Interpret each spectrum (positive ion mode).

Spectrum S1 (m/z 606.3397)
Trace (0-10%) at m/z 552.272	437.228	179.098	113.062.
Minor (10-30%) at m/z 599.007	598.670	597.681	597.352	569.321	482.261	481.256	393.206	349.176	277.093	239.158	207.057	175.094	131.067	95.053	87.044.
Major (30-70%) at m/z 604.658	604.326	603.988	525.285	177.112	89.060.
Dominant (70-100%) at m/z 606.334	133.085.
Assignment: Low-mass fragments fit 89.060 C4H9O2+, 87.044 C4H7O2+. Possible markers: 89.060 (polyethylene glycol unit). Observed at 214 s.

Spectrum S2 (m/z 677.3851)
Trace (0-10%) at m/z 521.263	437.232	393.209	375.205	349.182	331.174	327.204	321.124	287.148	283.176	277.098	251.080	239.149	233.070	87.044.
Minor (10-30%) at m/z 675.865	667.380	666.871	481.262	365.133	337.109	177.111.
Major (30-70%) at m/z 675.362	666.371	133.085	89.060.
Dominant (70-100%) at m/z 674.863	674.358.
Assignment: Low-mass fragments fit 89.060 C4H9O2+, 87.044 C4H7O2+. Possible markers: 89.060 (polyethylene glycol unit). Observed at 196 s.

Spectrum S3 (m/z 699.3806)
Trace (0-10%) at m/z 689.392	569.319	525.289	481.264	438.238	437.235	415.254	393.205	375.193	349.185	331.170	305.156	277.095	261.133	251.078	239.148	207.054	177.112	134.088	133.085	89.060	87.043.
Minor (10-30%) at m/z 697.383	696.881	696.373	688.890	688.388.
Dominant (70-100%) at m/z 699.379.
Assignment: Low-mass fragments fit 89.060 C4H9O2+, 87.043 C4H7O2+. Possible markers: 89.060 (polyethylene glycol unit). Observed at 199 s.

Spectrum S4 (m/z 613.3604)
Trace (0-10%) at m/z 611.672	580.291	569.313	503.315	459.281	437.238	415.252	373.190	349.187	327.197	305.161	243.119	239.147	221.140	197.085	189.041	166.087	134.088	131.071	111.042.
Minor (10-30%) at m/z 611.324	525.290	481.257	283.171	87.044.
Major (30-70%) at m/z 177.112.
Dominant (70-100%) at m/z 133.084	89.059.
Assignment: Low-mass fragments fit 131.071 C6H11O3+, 89.059 C4H9O2+, 87.044 C4H7O2+. Possible markers: 89.059 (polyethylene glycol unit). Observed at 214 s.

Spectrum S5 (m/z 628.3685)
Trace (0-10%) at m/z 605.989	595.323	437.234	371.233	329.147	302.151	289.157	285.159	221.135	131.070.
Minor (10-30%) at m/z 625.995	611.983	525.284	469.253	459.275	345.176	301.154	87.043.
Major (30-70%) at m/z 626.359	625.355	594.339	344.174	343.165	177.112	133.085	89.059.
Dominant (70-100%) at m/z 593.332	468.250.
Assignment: Neutral losses: H2O + NH3 to 593.332. Low-mass fragments fit 89.059 C4H9O2+. Possible markers: 89.059 (polyethylene glycol unit). Observed at 215 s.

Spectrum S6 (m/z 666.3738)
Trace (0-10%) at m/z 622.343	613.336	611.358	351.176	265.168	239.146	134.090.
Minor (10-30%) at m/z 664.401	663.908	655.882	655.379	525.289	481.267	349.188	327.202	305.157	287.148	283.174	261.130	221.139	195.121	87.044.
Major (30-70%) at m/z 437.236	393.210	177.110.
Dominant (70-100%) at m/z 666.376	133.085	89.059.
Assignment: Low-mass fragments fit 89.059 C4H9O2+, 87.044 C4H7O2+. Possible markers: 89.059 (polyethylene glycol unit). Observed at 198 s.

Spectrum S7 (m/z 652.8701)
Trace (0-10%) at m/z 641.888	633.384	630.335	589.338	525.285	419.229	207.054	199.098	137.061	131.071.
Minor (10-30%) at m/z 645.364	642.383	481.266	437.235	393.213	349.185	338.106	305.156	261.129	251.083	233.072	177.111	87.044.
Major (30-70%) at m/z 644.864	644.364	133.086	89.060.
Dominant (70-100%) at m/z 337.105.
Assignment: Low-mass fragments fit 131.071 C6H11O3+, 89.060 C4H9O2+, 87.044 C4H7O2+. Possible markers: 89.060 (polyethylene glycol unit). Observed at 196 s.

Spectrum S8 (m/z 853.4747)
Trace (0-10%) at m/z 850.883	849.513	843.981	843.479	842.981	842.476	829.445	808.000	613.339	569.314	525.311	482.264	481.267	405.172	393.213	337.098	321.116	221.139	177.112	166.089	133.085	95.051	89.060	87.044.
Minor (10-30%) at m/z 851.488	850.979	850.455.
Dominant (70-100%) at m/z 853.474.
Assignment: Low-mass fragments fit 89.060 C4H9O2+, 87.044 C4H7O2+. Observed at 211 s.

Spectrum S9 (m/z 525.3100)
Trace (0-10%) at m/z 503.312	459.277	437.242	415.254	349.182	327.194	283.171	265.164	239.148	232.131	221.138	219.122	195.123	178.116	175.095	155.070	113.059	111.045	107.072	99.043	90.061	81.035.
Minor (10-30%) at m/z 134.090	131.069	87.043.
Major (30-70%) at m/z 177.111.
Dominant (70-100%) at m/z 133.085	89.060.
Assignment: Low-mass fragments fit 111.045 C6H7O2+, 89.060 C4H9O2+, 87.043 C4H7O2+. Possible markers: 89.060 (polyethylene glycol unit). Observed at 207 s.

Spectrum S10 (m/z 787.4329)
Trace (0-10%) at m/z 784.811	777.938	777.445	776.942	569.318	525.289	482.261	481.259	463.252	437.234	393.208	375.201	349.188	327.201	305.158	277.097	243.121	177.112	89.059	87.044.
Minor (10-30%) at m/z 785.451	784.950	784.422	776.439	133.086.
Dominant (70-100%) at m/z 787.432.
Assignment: Low-mass fragments fit 89.059 C4H9O2+, 87.044 C4H7O2+. Possible markers: 89.059 (polyethylene glycol unit). Observed at 206 s.

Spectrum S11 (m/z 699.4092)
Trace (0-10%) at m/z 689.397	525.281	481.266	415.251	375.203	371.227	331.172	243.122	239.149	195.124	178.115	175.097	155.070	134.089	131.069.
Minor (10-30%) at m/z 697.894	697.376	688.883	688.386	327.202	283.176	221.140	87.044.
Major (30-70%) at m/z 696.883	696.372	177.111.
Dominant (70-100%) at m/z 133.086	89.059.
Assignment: Low-mass fragments fit 89.059 C4H9O2+, 87.044 C4H7O2+. Possible markers: 89.059 (polyethylene glycol unit). Tentative formulas, best first: C40H59O10+ (score 0.19, explains 60%). Observed at 201 s.

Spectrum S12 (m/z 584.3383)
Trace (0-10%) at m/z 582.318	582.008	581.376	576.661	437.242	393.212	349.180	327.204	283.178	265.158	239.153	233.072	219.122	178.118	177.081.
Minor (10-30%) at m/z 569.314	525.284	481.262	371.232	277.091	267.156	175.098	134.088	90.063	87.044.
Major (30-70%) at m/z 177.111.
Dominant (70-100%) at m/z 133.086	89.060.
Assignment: Low-mass fragments fit 133.086 C6H13O3+, 89.060 C4H9O2+, 87.044 C4H7O2+. Possible markers: 133.086 (polyethylene glycol unit), 89.060 (polyethylene glycol unit). Observed at 213 s.

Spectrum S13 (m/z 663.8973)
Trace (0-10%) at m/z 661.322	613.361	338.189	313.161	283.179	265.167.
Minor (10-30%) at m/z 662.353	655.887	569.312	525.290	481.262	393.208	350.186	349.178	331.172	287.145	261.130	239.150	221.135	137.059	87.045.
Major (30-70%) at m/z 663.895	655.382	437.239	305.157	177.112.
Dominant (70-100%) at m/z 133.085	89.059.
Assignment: Low-mass fragments fit 89.059 C4H9O2+, 87.045 C4H7O2+. Possible markers: 89.059 (polyethylene glycol unit). Observed at 198 s.

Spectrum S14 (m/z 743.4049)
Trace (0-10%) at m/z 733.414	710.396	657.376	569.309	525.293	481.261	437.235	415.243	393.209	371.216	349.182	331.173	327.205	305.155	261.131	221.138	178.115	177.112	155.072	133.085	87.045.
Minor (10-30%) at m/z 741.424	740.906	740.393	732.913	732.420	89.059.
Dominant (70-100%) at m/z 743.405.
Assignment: Low-mass fragments fit 89.059 C4H9O2+, 87.045 C4H7O2+. Possible markers: 89.059 (polyethylene glycol unit). Observed at 200 s.

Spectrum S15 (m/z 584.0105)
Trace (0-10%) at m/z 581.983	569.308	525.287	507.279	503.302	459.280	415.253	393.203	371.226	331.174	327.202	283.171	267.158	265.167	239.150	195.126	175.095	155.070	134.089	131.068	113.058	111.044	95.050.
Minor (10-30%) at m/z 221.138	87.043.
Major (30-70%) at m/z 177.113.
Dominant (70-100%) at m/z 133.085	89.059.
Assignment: Low-mass fragments fit 111.044 C6H7O2+, 89.059 C4H9O2+, 87.043 C4H7O2+. Possible markers: 89.059 (polyethylene glycol unit). Observed at 213 s.

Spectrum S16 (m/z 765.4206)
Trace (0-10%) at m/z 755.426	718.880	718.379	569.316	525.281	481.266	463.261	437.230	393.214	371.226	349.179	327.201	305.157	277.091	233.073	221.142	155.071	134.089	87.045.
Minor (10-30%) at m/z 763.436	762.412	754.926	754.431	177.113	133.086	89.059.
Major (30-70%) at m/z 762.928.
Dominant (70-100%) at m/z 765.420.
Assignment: Low-mass fragments fit 155.071 C8H11O3+, 133.086 C6H13O3+, 89.059 C4H9O2+. Possible markers: 133.086 (polyethylene glycol unit), 89.059 (polyethylene glycol unit). Observed at 202 s.

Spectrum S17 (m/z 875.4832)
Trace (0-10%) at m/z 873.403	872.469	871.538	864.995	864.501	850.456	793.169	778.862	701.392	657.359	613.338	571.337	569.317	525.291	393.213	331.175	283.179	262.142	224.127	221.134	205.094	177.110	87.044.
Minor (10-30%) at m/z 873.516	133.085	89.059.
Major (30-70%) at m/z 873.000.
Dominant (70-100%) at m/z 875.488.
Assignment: Low-mass fragments fit 89.059 C4H9O2+, 87.044 C4H7O2+. Possible markers: 89.059 (polyethylene glycol unit). Observed at 213 s.

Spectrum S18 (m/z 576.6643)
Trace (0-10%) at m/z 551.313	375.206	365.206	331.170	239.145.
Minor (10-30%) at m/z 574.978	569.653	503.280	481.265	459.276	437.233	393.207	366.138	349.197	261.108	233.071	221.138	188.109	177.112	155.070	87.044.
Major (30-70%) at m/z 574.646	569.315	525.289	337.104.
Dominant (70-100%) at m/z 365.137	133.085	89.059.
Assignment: Low-mass fragments fit 89.059 C4H9O2+, 87.044 C4H7O2+. Possible markers: 89.059 (polyethylene glycol unit). Observed at 213 s.

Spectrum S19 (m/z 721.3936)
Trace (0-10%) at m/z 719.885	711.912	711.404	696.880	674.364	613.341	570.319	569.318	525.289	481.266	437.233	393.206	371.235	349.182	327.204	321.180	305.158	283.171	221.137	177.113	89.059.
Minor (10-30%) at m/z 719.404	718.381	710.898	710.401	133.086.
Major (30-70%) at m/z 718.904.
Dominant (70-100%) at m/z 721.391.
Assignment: Low-mass fragments fit 89.059 C4H9O2+. Possible markers: 89.059 (polyethylene glycol unit). Observed at 199 s.

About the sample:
Sample origin: Homo sapiens
Acquired on: maXis
Material: feces
Data set: Danone fermentation study
MassIVE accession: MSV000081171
